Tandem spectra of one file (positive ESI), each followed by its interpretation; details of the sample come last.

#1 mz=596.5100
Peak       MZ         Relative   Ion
1          133.0861   100
2          177.1122   30
3          97.1010    9          C7H13+
4          327.2021   8          C14H31O8+
5          111.1169   6          C8H15+
6          283.1751   5          C12H27O7+
7          117.0910   4          C6H13O2+
8          221.1391   3
9          239.1490   3
10         195.1221   2
Interpretation: Tentatively CCCCCCCCCCCCCCCCCCOCCOCCOCCOCCOCCOCCOCCO or a related isomer (C32H66O8, [M+NH4]+). Elutes at 34.5 min.
Chance of each structure for C32H66O8 [M+NH4]+: 0.68 CCCCCCCCCCCCCCCCCCOCCOCCOCCOCCOCCOCCOCCO | 0.32 none of these

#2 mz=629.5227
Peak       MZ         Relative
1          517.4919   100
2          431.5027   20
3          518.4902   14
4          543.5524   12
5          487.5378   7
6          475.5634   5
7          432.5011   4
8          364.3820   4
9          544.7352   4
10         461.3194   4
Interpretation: Reads as inorganic or metal-containing ion. Elutes at 34.5 min.

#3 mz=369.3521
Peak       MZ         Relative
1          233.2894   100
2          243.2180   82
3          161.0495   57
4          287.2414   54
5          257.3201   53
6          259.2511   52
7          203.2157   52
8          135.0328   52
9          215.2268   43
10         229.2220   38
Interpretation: The ion is C27H45+. This scan alone may not settle the call. Some main peaks are unassigned, so the spectrum may be mixed. Elutes at 34.6 min.

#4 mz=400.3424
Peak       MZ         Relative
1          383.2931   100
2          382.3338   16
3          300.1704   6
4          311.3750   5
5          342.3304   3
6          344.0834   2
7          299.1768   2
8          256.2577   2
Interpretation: Ion formula probably C23H46NO4+. Some main peaks are unassigned, so the spectrum may be mixed. Elutes at 35.0 min.

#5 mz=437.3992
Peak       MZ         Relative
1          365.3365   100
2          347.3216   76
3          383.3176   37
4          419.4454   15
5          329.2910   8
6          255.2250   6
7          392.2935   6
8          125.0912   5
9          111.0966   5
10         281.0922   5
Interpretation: Ion formula probably C28H53O3+. This scan alone may not settle the call. Some main peaks are unassigned, so the spectrum may be mixed. Elutes at 35.2 min.

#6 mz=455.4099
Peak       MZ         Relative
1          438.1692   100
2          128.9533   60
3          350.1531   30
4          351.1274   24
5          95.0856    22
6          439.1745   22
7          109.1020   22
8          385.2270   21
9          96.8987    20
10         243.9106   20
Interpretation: Ion formula probably C28H55O4+. Another ion of the same compound would help confirm this. Elutes at 35.3 min.

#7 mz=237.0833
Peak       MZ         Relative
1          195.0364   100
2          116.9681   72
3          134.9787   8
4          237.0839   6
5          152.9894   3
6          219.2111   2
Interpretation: Reads as calcium adduct ion (CaC8H21O3S+). Elutes at 35.8 min.

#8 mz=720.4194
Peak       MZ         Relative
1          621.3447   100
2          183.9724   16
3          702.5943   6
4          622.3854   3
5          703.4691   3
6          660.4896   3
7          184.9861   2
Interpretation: Formula candidates: C39H59N3NaO8+ 0.14. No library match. Elutes at 37.2 min.

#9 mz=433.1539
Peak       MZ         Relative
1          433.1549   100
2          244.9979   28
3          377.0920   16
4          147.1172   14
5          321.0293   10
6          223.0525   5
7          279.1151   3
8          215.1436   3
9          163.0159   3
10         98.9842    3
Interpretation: Mass differences fit C4H8 to 377.0920. Small ions: 147.1172 C11H15+. Formula candidates: C19H31O7P2+ 0.26. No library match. Elutes at 37.3 min.

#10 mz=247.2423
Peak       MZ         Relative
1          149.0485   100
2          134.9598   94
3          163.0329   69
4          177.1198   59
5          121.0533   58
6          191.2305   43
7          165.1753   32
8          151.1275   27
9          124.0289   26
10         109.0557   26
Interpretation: The ion is C18H31+. This scan alone may not settle the call. Some main peaks are unassigned, so the spectrum may be mixed. Elutes at 38.1 min.

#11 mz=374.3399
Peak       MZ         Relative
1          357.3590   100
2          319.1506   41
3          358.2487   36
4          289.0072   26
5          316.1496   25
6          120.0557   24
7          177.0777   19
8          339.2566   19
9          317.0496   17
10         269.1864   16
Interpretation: The ion is C23H45NNaO+. Another ion of the same compound would help confirm this. Elutes at 38.6 min.

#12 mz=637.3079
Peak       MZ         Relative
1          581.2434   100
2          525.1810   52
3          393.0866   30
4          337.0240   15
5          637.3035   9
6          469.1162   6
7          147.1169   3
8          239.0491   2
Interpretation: Formula candidates: C29H49O15+ 0.72. If right, neutral C29H48O15, [M+H]+. Under C29H49O15+: peaks explained: 581.2434 C25H41O15+, 525.1810 C21H33O15+, 393.0866 C11H21O15+, 337.0240 C7H13O15+. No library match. Elutes at 38.7 min.

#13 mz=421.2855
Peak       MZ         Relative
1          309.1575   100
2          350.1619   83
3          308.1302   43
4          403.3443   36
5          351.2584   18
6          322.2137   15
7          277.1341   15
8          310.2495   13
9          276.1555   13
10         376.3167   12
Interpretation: The ion is C27H37N2O2+. This scan alone may not settle the call. Elutes at 40.7 min.

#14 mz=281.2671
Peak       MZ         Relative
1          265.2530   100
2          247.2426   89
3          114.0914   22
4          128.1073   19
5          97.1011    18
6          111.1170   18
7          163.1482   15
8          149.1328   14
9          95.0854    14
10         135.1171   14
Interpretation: Formula: undetermined. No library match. Elutes at 41.6 min.

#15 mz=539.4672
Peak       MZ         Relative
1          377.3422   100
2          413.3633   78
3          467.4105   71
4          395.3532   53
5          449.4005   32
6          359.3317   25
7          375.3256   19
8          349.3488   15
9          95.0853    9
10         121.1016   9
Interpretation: Formula candidates: C33H63O5+ 0.78. If right, neutral C33H62O5, [M+H]+. Under C33H63O5+: main product ions: 467.4105 C29H55O4+, 449.4005 C29H53O3+, 413.3633 C25H49O4+, 395.3532 C25H47O3+, 377.3422 C25H45O2+, 121.1016 C9H13+, 95.0853 C7H11+. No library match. Elutes at 41.7 min.

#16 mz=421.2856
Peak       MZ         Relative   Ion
1          421.2854   100        C27H37N2O2+ (precursor)
2          350.1997   52         C22H26N2O2+•
3          309.1606   42         C19H21N2O2+
4          308.1528   34         C19H20N2O2+•
5          251.0822   26         C15H11N2O2+
6          321.1602   17         C20H21N2O2+
7          322.1638   9
8          351.2069   3          C22H27N2O2+ (loss of C5H10)
9          403.2751   3          C27H35N2O+ (loss of H2O)
10         238.0743   1
Interpretation: Tentatively 1-(2-ethylhexylamino)-4-(pentylamino)anthracene-9,10-dione, CCCCCNc1ccc(NCC(CC)CCCC)c2c1C(=O)c1ccccc1C2=O or a related isomer (C27H36N2O2, [M+H]+). Elutes at 41.9 min.
Chance of each structure for C27H36N2O2 [M+H]+: 0.14 CCCCCCCCNc1ccc(NCCCCC)c2c1C(=O)c1ccccc1C2=O (in silico) | 0.06 1-(2-ethylhexylamino)-4-(pentylamino)anthracene-9,10-dione, CCCCCNc1ccc(NCC(CC)CCCC)c2c1C(=O)c1ccccc1C2=O | 0.04 CCCCC(CC)CNc1ccc(NCCC(C)C)c2c1C(=O)c1ccccc1C2=O | 0.76 none of these

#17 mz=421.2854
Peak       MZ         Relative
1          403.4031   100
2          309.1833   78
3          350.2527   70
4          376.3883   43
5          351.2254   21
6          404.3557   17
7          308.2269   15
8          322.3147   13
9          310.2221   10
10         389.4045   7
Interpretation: The ion is C27H37N2O2+. This scan alone may not settle the call. Elutes at 43.0 min.

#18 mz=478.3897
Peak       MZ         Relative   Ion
1          433.3544   100        C27H47NO3+•
2          461.4820   6
3          460.4629   5
Interpretation: Tentatively Orlistat, CCCCCCCCCCCC(CC1OC(=O)C1CCCCCC)OC(=O)C(CC(C)C)NC=O or a related isomer (C29H53NO5, [M+H-H2O]+). Elutes at 43.3 min.
Chance of each structure for C29H53NO5 [M+H-H2O]+: 0.53 Orlistat, CCCCCCCCCCCC(CC1OC(=O)C1CCCCCC)OC(=O)C(CC(C)C)NC=O | 0.47 none of these

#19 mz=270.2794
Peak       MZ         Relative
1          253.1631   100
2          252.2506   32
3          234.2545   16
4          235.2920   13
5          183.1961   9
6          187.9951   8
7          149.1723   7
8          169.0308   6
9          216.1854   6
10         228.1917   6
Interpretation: Ion formula probably C17H36NO+. Elutes at 44.5 min.

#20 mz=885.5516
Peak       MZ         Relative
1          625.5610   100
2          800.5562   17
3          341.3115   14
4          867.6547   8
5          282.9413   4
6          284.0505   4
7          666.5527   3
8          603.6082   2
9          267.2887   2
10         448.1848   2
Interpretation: The ion is C47H82O13P+. This scan alone may not settle the call. Elutes at 47.4 min.

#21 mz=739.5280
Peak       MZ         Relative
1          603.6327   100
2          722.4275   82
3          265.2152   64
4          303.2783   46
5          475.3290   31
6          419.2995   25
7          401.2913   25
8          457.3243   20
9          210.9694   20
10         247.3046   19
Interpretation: Ion formula probably C42H76O8P+. Elutes at 49.3 min.

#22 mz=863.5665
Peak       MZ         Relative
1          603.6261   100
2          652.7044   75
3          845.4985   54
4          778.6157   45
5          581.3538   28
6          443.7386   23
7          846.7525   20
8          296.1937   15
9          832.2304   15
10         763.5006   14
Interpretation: Ion formula probably C45H84O13P+. Another ion of the same compound would help confirm this. Some main peaks are unassigned, so the spectrum may be mixed. Elutes at 49.6 min.

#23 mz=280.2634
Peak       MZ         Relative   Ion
1          280.2641   100        C18H34NO+ (precursor)
2          263.2378   87         C18H31O+ (loss of NH3)
3          245.2272   70         C18H29+ (loss of H2O + NH3)
4          109.1013   16         C8H13+
5          95.0855    16         C7H11+
6          123.1171   12         C9H15+
7          149.1328   11         C11H17+
8          165.1642   10         C12H21+
9          161.1329   9
10         114.0916   9          C6H12NO+
Interpretation: Likely formula C18H33NO ([M+H]+, ion C18H34NO+). Likely class: Fatty Acyls. Elutes at 50.8 min.

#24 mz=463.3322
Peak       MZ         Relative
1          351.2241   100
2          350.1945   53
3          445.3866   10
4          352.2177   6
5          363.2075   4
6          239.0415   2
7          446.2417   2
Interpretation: The ion is C30H43N2O2+. This scan alone may not settle the call. Elutes at 51.5 min.

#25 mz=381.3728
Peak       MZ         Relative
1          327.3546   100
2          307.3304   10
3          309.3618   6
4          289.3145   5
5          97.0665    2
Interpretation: The ion is C25H49O2+. This scan alone may not settle the call. Some main peaks are unassigned, so the spectrum may be mixed. Elutes at 52.0 min.

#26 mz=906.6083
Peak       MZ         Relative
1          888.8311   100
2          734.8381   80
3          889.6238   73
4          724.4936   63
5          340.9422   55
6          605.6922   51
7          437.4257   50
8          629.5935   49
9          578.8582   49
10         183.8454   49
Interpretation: Ion formula probably C47H89NO13P+. This scan alone may not settle the call. Elutes at 52.6 min.

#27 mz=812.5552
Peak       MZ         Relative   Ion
1          146.9821   100        C2H5NaO4P+
2          184.0738   89
3          753.4839   83         C43H71NaO7P+ (loss of C3H9N)
4          629.4910   82
5          207.9986   69         C3H8NNaO6P+
6          279.2687   27         C19H35O+
7          605.5517   19         C39H73O4+
8          627.5337   14
9          185.0773   12
10         120.9663   11
Interpretation: Ion formula probably C46H80NNaO7P+. Another ion of the same compound would help confirm this. Elutes at 54.3 min.

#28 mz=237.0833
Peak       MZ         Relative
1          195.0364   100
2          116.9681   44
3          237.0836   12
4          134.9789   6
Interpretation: Reads as calcium adduct ion (CaC8H21O3S+). Elutes at 59.2 min.

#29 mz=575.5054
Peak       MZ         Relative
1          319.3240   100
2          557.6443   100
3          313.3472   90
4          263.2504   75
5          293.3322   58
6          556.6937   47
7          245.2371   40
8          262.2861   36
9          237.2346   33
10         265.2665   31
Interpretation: The ion is C37H67O4+. This scan alone may not settle the call. Some main peaks are unassigned, so the spectrum may be mixed. Elutes at 59.4 min.

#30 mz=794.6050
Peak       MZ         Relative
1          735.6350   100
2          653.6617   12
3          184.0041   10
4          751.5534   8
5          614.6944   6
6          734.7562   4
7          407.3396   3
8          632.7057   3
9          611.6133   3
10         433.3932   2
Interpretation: The ion is C44H86NNaO7P+. This scan alone may not settle the call. Elutes at 60.0 min.

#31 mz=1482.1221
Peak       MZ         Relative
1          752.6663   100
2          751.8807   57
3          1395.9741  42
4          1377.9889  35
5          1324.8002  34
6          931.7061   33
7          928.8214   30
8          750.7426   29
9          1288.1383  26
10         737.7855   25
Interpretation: Ion formula probably C82H160N2NaO14P2+. Another ion of the same compound would help confirm this. Elutes at 60.9 min.

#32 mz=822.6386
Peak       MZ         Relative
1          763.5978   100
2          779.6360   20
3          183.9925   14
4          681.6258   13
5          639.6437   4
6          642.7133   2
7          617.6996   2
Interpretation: Ion formula probably C48H89NO7P+. Elutes at 61.9 min.

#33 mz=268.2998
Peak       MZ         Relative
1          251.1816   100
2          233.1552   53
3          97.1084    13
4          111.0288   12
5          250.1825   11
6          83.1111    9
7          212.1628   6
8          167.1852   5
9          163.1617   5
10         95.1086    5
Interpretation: Ion formula probably C18H38N+. Elutes at 63.7 min.

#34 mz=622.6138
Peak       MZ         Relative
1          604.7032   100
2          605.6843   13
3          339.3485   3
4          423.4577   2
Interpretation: Ion formula probably C40H80NO3+. Elutes at 63.8 min.

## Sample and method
Organism or sample type: Homo sapiens
Instrument: LTQ Orbitrap Velos
Run details: method: lipidomics, positive mode; time: 24 hours; material: Calu-3 2B4 cells; treatment: MERS-CoV delta16 mutant infection
Dataset: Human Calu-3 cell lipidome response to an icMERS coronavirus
